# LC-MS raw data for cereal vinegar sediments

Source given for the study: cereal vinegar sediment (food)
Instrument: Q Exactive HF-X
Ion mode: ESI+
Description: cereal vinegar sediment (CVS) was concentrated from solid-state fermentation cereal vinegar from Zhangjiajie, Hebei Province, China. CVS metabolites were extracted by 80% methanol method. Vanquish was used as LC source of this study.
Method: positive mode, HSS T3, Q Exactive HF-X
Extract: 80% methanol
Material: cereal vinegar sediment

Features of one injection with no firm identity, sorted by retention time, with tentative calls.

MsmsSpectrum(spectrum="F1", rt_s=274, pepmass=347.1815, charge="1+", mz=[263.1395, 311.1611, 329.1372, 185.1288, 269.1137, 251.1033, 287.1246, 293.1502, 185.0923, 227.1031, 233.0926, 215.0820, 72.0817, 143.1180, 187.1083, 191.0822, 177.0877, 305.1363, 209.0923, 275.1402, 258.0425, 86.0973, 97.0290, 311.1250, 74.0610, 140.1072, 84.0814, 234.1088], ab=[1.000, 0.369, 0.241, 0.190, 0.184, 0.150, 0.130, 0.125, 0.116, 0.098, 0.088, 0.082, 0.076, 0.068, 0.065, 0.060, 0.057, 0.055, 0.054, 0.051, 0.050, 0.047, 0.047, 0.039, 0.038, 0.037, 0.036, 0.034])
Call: Losses from the precursor: 2 H2O to 311.1611, 3 H2O to 293.1502, C6H10O5 to 185.1288. Fragments with one fitting formula: 72.0817 C4H10N+. Ranked ion formulas (unconfirmed): C15H27N2O7+ 0.40. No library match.

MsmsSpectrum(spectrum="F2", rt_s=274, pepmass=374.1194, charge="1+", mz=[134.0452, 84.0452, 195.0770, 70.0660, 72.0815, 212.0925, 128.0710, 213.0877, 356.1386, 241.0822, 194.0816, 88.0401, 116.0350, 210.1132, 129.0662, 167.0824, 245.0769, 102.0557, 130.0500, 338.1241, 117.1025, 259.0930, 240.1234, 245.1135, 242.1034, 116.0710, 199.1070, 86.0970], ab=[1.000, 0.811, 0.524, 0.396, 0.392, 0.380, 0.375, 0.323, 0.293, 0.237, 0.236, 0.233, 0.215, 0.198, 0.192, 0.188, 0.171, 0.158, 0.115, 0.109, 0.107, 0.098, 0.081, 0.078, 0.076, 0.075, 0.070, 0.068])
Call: Likely formula C14H19N3O9 ([M+H]+, ion C14H20N3O9+). Confidence 0.86.
Peaks:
  m/z 70.0660 C4H8N+
  m/z 72.0815 C4H10N+
  m/z 84.0452 C4H6NO+
  m/z 86.0970 C5H12N+
  m/z 88.0401 C3H6NO2+
  m/z 102.0557 C4H8NO2+
  m/z 116.0350 C4H6NO3+
  m/z 116.0710 C5H10NO2+
  m/z 117.1025 C5H13N2O+
  m/z 128.0710 C6H10NO2+
  m/z 129.0662 C5H9N2O2+
  m/z 130.0500 C5H8NO3+
  m/z 134.0452 C4H8NO4+
  m/z 167.0824 C8H11N2O2+
  m/z 194.0816 C10H12NO3+ (C4H8N2O6 lost)
  m/z 195.0770 C9H11N2O3+ (C5H9NO6 lost)
  m/z 210.1132 C11H16NO3+ (C3H4N2O6 lost)
  m/z 212.0925 C10H14NO4+ (C4H6N2O5 lost)
  m/z 213.0877 C9H13N2O4+ (C5H7NO5 lost)
  m/z 240.1234 C12H18NO4+ (C2H2N2O5 lost)
  m/z 241.0822 C10H13N2O5+ (C4H7NO4 lost)
  m/z 242.1034 C11H16NO5+ (C3H4N2O4 lost)
  m/z 245.1135 C10H17N2O5+ (C4H3NO4 lost)
  m/z 259.0930 C10H15N2O6+ (C4H5NO3 lost)

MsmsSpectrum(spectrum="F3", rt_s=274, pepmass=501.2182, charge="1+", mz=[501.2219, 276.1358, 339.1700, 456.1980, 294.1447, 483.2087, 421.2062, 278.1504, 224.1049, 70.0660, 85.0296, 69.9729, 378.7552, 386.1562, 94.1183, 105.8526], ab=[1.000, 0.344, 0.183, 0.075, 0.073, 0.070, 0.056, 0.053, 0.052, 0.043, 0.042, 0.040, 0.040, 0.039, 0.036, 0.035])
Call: Losses from the precursor: H2O to 483.2087, CH3NO to 456.1980. Fragments with one fitting formula: 70.0660 C4H8N+. No formula scored well. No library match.

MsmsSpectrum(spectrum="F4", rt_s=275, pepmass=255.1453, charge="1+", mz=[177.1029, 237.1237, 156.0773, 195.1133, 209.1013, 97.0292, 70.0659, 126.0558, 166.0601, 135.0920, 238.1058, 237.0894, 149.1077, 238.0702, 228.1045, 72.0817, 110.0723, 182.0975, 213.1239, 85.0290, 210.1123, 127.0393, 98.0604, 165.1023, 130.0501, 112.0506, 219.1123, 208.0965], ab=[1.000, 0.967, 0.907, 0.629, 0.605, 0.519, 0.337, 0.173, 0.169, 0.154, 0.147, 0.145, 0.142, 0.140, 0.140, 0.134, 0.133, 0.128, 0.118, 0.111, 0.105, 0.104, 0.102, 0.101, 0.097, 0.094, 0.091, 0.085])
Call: Fragments with one fitting formula: 156.0773 C6H10N3O2+, 149.1077 C9H13N2+, 135.0920 C8H11N2+, 130.0501 C5H8NO3+, 126.0558 C6H8NO2+, 112.0506 C4H6N3O+, 98.0604 C5H8NO+, 72.0817 C4H10N+, 70.0659 C4H8N+. Often a marker: 70.0659 (proline immonium); isomers are possible. No formula scored well. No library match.

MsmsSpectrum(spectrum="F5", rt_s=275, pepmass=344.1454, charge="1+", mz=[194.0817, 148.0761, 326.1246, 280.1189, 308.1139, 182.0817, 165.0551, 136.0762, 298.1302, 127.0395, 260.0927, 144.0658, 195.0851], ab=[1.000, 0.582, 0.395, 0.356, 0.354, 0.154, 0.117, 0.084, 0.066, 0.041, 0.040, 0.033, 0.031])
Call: Best ion formula, uncertain: C14H22N3O7+. Another ion of the same compound would help confirm this. Confidence 0.80.
Peaks:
  m/z 127.0395 C6H7O3+
  m/z 136.0762 C8H10NO+
  m/z 148.0761 C9H10NO+ (C5H12N2O6 lost)
  m/z 165.0551 C9H9O3+ (C5H13N3O4 lost)
  m/z 182.0817 C9H12NO3+ (C5H10N2O4 lost)
  m/z 194.0817 C10H12NO3+ (C4H10N2O4 lost)

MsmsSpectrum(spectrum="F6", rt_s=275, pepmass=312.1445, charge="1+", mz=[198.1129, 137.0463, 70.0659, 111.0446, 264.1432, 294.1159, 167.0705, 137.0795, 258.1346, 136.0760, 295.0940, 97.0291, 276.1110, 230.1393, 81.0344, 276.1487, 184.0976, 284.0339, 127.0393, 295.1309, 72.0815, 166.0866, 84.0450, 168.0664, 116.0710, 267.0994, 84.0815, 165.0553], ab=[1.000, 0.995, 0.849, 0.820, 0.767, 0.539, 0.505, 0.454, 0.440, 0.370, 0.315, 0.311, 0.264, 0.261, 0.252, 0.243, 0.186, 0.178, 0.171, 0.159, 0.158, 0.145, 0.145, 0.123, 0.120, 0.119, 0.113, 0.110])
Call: Losses from the precursor: CH4S to 264.1432, C6H10O4 to 166.0866. Fragments with one fitting formula: 168.0664 C8H10NO3+, 137.0463 C5H5N4O+, 136.0760 C8H10NO+, 127.0393 C6H7O3+, 116.0710 C5H10NO2+, 111.0446 C6H7O2+, 97.0291 C5H5O2+, 84.0815 C5H10N+, 84.0450 C4H6NO+, 81.0344 C5H5O+, 72.0815 C4H10N+, 70.0659 C4H8N+. Often a marker: 136.0760 (tyrosine immonium), 70.0659 (proline immonium); isomers are possible. No formula scored well. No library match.

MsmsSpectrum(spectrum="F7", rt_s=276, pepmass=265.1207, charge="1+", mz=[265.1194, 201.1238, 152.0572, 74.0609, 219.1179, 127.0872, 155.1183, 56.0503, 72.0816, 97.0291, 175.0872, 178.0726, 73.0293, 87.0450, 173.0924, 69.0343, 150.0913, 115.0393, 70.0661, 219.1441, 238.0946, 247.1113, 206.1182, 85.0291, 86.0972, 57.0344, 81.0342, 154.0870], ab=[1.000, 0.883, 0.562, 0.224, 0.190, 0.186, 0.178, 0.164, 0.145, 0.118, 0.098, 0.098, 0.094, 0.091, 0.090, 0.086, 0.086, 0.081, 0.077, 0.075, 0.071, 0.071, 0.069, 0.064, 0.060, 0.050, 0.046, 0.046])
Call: Best ion formula, uncertain: C13H17N2O4+.

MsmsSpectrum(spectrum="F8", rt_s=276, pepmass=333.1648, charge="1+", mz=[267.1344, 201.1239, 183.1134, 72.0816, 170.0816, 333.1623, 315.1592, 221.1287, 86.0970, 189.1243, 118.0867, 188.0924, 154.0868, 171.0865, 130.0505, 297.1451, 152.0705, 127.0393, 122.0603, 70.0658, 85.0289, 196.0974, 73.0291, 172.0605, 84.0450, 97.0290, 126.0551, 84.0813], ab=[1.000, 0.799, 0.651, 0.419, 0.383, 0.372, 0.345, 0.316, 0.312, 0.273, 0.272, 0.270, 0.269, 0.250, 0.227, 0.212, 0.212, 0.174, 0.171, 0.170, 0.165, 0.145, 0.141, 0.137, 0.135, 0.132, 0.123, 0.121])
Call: Best ion formula, uncertain: C14H25N2O7+. Confidence 0.54.
Peaks:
  m/z 70.0658 C4H8N+
  m/z 72.0816 C4H10N+
  m/z 73.0291 C3H5O2+
  m/z 84.0450 C4H6NO+
  m/z 84.0813 C5H10N+
  m/z 85.0289 C4H5O2+
  m/z 86.0970 C5H12N+
  m/z 97.0290 C5H5O2+
  m/z 118.0867 C5H12NO2+
  m/z 122.0603 C7H8NO+
  m/z 126.0551 C6H8NO2+
  m/z 127.0393 C6H7O3+
  m/z 130.0505 C5H8NO3+
  m/z 152.0705 C8H10NO2+ (C6H15NO5 lost)
  m/z 154.0868 C8H12NO2+ (C6H13NO5 lost)
  m/z 170.0816 C8H12NO3+ (C6H13NO4 lost)
  m/z 172.0605 C7H10NO4+ (C7H15NO3 lost)
  m/z 183.1134 C9H15N2O2+ (C5H10O5 lost)
  m/z 188.0924 C8H14NO4+ (C6H11NO3 lost)
  m/z 189.1243 C8H17N2O3+ (C6H8O4 lost)
  m/z 196.0974 C10H14NO3+ (C4H11NO4 lost)
  m/z 201.1239 C9H17N2O3+ (C5H8O4 lost)
  m/z 221.1287 C12H17N2O2+ (C2H8O5 lost)
  m/z 267.1344 C13H19N2O4+ (CH6O3 lost)
  m/z 297.1451 C14H21N2O5+ (2 H2O lost)
